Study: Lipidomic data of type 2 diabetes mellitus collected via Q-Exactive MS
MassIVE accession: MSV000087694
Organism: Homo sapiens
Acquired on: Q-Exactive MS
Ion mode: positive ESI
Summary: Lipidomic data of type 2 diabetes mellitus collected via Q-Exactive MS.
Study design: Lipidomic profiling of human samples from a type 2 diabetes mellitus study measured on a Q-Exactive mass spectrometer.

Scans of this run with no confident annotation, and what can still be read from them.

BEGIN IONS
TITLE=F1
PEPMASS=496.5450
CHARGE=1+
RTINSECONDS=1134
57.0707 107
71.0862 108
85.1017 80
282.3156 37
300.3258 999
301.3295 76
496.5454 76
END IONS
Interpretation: Ion formula C33H70NO+; adduct and structure open.

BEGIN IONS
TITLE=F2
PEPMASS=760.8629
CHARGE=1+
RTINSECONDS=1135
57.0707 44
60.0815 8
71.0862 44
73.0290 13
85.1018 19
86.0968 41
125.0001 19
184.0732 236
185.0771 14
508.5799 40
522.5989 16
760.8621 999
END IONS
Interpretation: Low-mass fragments fit 86.0968 C5H12N+, 85.1018 C6H13+, 73.0290 C3H5O2+, 71.0862 C5H11+. No formula scored well. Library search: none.

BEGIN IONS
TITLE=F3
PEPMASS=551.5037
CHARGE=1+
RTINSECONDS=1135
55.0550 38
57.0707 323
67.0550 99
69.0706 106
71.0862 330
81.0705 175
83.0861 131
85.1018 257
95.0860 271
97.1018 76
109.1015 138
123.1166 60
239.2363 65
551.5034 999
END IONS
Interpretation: Best ion formula, uncertain: C35H67O4+.
Peak assignments: 551.5034 C35H67O4+ precursor | 123.1166 C9H15+ | 109.1015 C8H13+ | 97.1018 C7H13+ | 95.0860 C7H11+ | 85.1018 C6H13+ | 83.0861 C6H11+ | 81.0705 C6H9+ | 71.0862 C5H11+ | 69.0706 C5H9+ | 67.0550 C5H7+ | 57.0707 C4H9+ | 55.0550 C4H7+

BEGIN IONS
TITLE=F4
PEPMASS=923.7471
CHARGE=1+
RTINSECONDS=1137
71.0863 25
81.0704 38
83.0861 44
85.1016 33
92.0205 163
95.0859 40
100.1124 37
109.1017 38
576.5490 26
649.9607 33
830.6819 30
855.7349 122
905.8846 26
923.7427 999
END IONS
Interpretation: Low-mass fragments fit 109.1017 C8H13+, 100.1124 C6H14N+, 95.0859 C7H11+, 85.1016 C6H13+, 83.0861 C6H11+, 81.0704 C6H9+, 71.0863 C5H11+. No formula scored well. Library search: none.

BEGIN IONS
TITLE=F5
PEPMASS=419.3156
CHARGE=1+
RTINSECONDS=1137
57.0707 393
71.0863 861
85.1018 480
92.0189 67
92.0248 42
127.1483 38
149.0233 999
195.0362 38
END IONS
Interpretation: Ion C26H43O4+, likely [M+H]+ of C26H42O4; structure open. Likely class: Benzene and substituted derivatives.
Peak assignments: 149.0233 C8H5O3+ | 85.1018 C6H13+ | 71.0863 C5H11+ | 57.0707 C4H9+
Possible structures for C26H42O4 [M+H]+ (probability): Diisononyl phthalate, CC(C)CCCCCCOC(=O)c1ccccc1C(=O)OCCCCCCC(C)C, p=30% | Bis(3,5,5-trimethylhexyl) phthalate, CC(CCOC(=O)c1ccccc1C(=O)OCCC(C)CC(C)(C)C)CC(C)(C)C, p=5% | bis(2,4-dimethylheptyl) benzene-1,2-dicarboxylate, CCCC(C)CC(C)COC(=O)c1ccccc1C(=O)OCC(C)CC(C)CCC, p=3% | not listed, p=62%

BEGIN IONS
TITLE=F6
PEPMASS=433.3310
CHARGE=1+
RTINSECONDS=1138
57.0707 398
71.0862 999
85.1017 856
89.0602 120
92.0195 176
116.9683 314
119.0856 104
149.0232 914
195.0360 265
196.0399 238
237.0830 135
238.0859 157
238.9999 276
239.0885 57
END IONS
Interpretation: [M+H]+ of C27H44O4; a weak lead is 1-O-decyl 2-O-(7-methyloctyl) benzene-1,2-dicarboxylate, CCCCCCCCCCOC(=O)c1ccccc1C(=O)OCCCCCCC(C)C or something close to it.
Peak assignments: 149.0232 C8H5O3+ | 119.0856 C9H11+ | 85.1017 C6H13+ | 71.0862 C5H11+ | 57.0707 C4H9+
Possible structures for C27H44O4 [M+H]+ (probability): 2-O-decyl 1-O-nonyl benzene-1,2-dicarboxylate, CCCCCCCCCCOC(=O)c1ccccc1C(=O)OCCCCCCCCC, p=11% | CC(C)CCCCCCCOC(=O)c1ccccc1C(=O)OCCCCCCC(C)C, p=5% | 1-O-decyl 2-O-(7-methyloctyl) benzene-1,2-dicarboxylate, CCCCCCCCCCOC(=O)c1ccccc1C(=O)OCCCCCCC(C)C, p=4% | not listed, p=80%

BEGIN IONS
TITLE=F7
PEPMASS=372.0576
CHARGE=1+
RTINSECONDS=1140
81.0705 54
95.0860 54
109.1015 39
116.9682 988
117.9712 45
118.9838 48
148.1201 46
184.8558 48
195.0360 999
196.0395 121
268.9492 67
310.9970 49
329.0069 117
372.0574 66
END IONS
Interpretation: Low-mass fragments fit 95.0860 C7H11+, 81.0705 C6H9+. Formula candidates: C16H16FKN3O2S+ (score 0.50, explains 67%). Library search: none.

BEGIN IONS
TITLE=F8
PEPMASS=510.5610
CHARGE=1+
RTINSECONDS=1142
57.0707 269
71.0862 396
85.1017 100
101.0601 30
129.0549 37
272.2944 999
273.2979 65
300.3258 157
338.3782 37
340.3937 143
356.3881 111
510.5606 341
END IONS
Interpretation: Ion formula C34H72NO+; adduct and structure open.
